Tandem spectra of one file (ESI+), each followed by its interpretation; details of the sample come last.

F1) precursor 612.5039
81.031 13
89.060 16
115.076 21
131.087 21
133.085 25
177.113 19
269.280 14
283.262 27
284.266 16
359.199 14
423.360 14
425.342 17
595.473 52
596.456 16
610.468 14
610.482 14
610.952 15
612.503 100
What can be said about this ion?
Best ion formula, uncertain: C32H70NO9+. Retention 497 s.

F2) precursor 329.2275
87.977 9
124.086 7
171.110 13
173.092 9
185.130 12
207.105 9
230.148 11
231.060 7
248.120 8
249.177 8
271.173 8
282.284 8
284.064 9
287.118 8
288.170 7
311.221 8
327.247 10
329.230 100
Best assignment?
Small ions: 124.086 C6H10N3+. Formula: undetermined. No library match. Retention 581 s.

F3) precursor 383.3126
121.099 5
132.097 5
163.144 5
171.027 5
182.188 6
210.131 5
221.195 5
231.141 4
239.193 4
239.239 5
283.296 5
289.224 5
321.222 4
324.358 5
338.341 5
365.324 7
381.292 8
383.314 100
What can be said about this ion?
The ion is C21H44NaO4+. This ion alone may not settle the call. Retention 481 s.

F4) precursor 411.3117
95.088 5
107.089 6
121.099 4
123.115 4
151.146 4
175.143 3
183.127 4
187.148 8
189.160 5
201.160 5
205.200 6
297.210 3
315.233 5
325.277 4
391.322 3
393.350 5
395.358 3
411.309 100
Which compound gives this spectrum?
Best ion formula, uncertain: C24H43O5+. Retention 477 s.

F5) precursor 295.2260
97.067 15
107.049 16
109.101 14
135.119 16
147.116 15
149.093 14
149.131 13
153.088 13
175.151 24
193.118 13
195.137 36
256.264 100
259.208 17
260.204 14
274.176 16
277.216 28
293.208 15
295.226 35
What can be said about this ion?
Best ion formula, uncertain: C18H31O3+. Some main peaks are unassigned, so the spectrum may be mixed. Retention 440 s.

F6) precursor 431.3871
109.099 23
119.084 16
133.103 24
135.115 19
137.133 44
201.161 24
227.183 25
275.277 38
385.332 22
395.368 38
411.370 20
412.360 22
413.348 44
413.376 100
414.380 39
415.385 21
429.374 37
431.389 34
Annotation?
Best ion formula, uncertain: C29H51O2+. Some main peaks are unassigned, so the spectrum may be mixed. Retention 495 s.

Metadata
Listed for the study as a whole: Homo sapiens, environmental samples
Mass spectrometer: maXis
Preparation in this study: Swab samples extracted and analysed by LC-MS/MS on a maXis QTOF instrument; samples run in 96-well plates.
Material: house wall surface
Dataset: Amazon skin and environmental samples
Tags: Amazon, skin, environment
